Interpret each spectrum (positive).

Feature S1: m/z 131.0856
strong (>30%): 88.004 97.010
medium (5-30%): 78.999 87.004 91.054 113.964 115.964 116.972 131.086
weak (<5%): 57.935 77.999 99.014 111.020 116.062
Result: Best ion formula, uncertain: C10H11+. Much of the strong signal is not assigned to this ion. Retention time: 1110 s.

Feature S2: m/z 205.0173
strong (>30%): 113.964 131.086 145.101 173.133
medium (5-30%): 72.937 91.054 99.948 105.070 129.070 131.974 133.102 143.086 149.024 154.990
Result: Reads as inorganic or metal-containing ion. A better scan would help confirm this. Confidence 0.78. Retention time: 1123 s.

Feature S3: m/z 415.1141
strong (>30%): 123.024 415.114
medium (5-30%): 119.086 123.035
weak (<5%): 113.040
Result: Ion C26H17F2O3+, likely [M+H]+ of C26H16F2O3; structure open. Class: Benzene and substituted derivatives. Confidence 0.82. Retention time: 1144 s.
Candidates for C26H16F2O3 [M+H]+, with the chance of each: O=C(c1ccc(F)cc1)c1ccc(Oc2ccc(C(=O)c3ccc(F)cc3)cc2)cc1 (0.49); O=C(c1ccc(Oc2ccc(C(=O)c3cccc(F)c3)cc2)cc1)c1cccc(F)c1 (0.05); other (0.46)

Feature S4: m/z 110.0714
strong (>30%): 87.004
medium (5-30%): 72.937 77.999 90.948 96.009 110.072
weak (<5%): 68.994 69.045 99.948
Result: Best ion formula, uncertain: C5H8N3+. A better scan would help confirm this. Much of the strong signal is not assigned to this ion. Retention time: 1126 s.

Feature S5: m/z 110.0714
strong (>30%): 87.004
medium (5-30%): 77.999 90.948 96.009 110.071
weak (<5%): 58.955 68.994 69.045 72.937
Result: Composition C5H8N3+; not identified further. A better scan would help confirm this. Much of the strong signal is not assigned to this ion. Retention time: 1193 s.

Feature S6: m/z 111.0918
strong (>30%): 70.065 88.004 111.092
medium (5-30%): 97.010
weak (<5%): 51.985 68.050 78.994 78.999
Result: Composition C6H11N2+; not identified further. Retention time: 1189 s.

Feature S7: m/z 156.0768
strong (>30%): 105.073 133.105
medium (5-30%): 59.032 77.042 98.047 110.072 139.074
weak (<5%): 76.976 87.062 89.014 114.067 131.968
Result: Best ion formula, uncertain: C6H10N3O2+. A better scan would help confirm this. Much of the strong signal is not assigned to this ion. Retention time: 1226 s.

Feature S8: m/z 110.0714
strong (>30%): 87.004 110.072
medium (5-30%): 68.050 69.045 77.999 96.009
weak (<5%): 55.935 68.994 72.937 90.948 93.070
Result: Ion C5H8N3+, likely [M+H]+ of C5H7N3; structure open. Much of the strong signal is not assigned to this ion. Retention time: 1176 s.

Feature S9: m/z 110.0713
strong (>30%): 110.072 [C5H8N3+ precursor]
medium (5-30%): 68.050 [C4H6N+ (loss of CH2N2)] 69.045 [C3H5N2+ (loss of C2H3N)] 77.999 83.061 [C4H7N2+ (loss of HCN)] 87.004
weak (<5%): 56.050 67.029 68.994 72.937 90.948 93.045 [C5H5N2+ (loss of NH3)] 96.009
Result: Best ion formula, uncertain: C5H8N3+. Confidence 0.76. Retention time: 1247 s.

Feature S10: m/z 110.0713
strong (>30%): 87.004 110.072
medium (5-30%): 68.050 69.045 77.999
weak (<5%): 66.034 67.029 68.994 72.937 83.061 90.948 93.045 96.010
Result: Best ion formula, uncertain: C5H8N3+. Retention time: 1238 s.

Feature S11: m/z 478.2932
strong (>30%): 337.274 [C21H37O3+]
medium (5-30%): 67.055 [C5H7+] 437.195 478.291 [C23H45NO7P+ precursor]
weak (<5%): 55.055 [C4H7+]
Result: Best ion formula, uncertain: C23H45NO7P+. Class: Glycerophospholipids. Confidence 0.82. Retention time: 1061 s.

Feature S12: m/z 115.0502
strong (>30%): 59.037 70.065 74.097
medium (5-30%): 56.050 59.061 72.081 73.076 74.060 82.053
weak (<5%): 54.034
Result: Best ion formula, uncertain: C4H7N2O2+. Retention time: 1250 s.

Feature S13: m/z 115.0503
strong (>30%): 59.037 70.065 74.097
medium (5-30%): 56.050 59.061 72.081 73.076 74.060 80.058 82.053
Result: Best ion formula, uncertain: C4H7N2O2+. Retention time: 1208 s.

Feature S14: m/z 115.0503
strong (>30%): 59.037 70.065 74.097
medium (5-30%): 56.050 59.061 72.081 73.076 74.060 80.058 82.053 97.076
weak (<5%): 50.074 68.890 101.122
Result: Best ion formula, uncertain: C4H7N2O2+. Retention time: 1241 s.

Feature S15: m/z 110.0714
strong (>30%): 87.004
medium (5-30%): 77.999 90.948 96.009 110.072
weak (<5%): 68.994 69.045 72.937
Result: Best ion formula, uncertain: C5H8N3+. A better scan would help confirm this. Much of the strong signal is not assigned to this ion. Retention time: 1142 s.

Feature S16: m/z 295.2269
strong (>30%): 277.217 [C18H29O2+ (loss of H2O)]
medium (5-30%): 53.039 [C4H5+] 55.055 [C4H7+] 67.054 [C5H7+] 69.070 [C5H9+] 79.054 [C6H7+] 81.034 [C5H5O+] 81.070 [C6H9+] 95.049 [C6H7O+] 151.112 [C10H15O+] 161.133 [C12H17+]
weak (<5%): 83.049 105.070 [C8H9+] 107.085
Result: A weak lead: FA 18:3;O, C18H30O3, [M+H]+. Confidence 0.53. Retention time: 1106 s.

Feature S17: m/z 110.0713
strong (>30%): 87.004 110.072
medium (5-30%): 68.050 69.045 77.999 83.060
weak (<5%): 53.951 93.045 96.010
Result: Best ion formula, uncertain: C5H8N3+. Retention time: 1256 s.

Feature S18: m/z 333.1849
strong (>30%): 333.184 [C23H25O2+ precursor]
medium (5-30%): 219.116 [C17H15+] 275.143 289.159 [C21H21O+ (loss of C2H4O)]
weak (<5%): 68.018 82.051 143.851 146.013 153.054 217.102 [C17H13+] 231.118 [C18H15+] 232.125 [C18H16+•] 245.133 [C19H17+ (loss of C4H8O2)] 257.134
Result: Best ion formula, uncertain: C23H25O2+. A better scan would help confirm this. Confidence 0.77. Retention time: 1071 s.
Candidates for C23H24O2 [M+H]+, with the chance of each: CC12C=CC(=O)C=C1C1CC1C1=C2CCC23C(=O)CCC2(C)CC=C13 (0.09); Cc1ccccc1C1=Cc2ccccc2C12CCC1(CC2)OCCO1 (0.05); CCC1=c2c(C)c(C)c3c4c(c(C)c(C)c3c2CC1=O)=C(C)C(=O)C4 (0.03); Cc1ccc(C2=Cc3ccccc3C23CCC2(CC3)OCCO2)cc1 (0.03); other (0.80)

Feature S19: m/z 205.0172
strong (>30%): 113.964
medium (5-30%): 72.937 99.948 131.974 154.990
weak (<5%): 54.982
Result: Reads as inorganic or metal-containing ion. Confidence 0.80. Retention time: 1106 s.

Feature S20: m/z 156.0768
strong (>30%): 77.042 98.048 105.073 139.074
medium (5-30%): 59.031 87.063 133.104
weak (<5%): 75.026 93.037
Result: Best ion formula, uncertain: C6H10N3O2+. A better scan would help confirm this. Much of the strong signal is not assigned to this ion. Retention time: 1256 s.

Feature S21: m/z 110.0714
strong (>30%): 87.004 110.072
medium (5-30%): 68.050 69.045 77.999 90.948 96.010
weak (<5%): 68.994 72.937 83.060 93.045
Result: Ion C5H8N3+, likely [M+H]+ of C5H7N3; structure open. Much of the strong signal is not assigned to this ion. Retention time: 1221 s.

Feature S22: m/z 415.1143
strong (>30%): 123.024 [C7H4FO+] 415.115 [C26H17F2O3+ precursor]
medium (5-30%): 84.864 123.035 319.076 394.316
weak (<5%): 69.967
Result: Ion C26H17F2O3+, likely [M+H]+ of C26H16F2O3; structure open. Class: Benzene and substituted derivatives. A better scan would help confirm this. Confidence 0.77. Retention time: 1136 s.
Candidates for C26H16F2O3 [M+H]+, with the chance of each: O=C(c1ccc(F)cc1)c1ccc(Oc2ccc(C(=O)c3ccc(F)cc3)cc2)cc1 (0.33); O=C(c1ccc(Oc2ccc(C(=O)c3ccccc3F)cc2)cc1)c1ccccc1F (0.05); O=C(c1ccc(Oc2ccc(C(=O)c3cccc(F)c3)cc2)cc1)c1cccc(F)c1 (0.05); other (0.57)

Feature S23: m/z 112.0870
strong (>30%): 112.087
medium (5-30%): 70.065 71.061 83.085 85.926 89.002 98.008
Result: Composition C5H10N3+; not identified further. Retention time: 1183 s.

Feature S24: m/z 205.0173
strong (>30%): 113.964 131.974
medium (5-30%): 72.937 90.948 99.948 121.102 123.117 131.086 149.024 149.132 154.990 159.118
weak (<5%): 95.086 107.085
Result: Reads as inorganic or metal-containing ion. Confidence 0.80. Retention time: 1140 s.

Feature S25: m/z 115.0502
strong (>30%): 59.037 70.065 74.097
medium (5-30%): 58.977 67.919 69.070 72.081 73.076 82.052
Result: Best ion formula, uncertain: C4H7N2O2+. Retention time: 1184 s.

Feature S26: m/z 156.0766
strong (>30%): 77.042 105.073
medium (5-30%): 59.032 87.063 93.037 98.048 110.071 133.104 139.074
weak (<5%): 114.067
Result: Best ion formula, uncertain: C6H10N3O2+. A better scan would help confirm this. Much of the strong signal is not assigned to this ion. Retention time: 1235 s.

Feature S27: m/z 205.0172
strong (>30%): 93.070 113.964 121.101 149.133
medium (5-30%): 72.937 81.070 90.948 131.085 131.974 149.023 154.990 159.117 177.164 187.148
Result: Reads as iron adduct ion (FeC7H9N4+). A better scan would help confirm this. Confidence 0.70. Retention time: 1132 s.

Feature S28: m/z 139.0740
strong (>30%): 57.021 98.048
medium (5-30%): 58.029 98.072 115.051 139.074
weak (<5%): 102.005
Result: Fragments with one fitting formula: 98.072 C4H8N3+. Retention time: 1252 s.

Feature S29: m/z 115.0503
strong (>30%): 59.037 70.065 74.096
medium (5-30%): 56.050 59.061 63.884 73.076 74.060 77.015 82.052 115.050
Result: Best ion formula, uncertain: C4H7N2O2+. Retention time: 1224 s.

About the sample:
Species: Camellia sinensis
MS platform: Thermo Q-Exactive Focus
Treatment: Lu-an lan tea
Time: 3 years storage
Material: dark tea leaves
Factory: Guangdong Tea Imp.&Exp. Co. Ltd 1st Factory
Data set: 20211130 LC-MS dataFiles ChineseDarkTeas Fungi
Tags: Chinese dark teas, fungi
